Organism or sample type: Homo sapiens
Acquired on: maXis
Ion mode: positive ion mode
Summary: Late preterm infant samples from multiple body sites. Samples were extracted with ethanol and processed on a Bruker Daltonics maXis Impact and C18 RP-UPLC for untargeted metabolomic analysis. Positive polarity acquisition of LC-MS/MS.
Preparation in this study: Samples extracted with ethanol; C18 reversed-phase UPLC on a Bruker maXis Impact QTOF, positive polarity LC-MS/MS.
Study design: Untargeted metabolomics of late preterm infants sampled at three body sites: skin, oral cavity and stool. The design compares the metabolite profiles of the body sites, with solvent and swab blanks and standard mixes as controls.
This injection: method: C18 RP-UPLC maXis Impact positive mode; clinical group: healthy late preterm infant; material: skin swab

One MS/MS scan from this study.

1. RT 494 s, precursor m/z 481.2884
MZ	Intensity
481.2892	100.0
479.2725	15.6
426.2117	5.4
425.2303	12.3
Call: Tentative composition C32H37N2O2+. This scan alone may not settle the call.
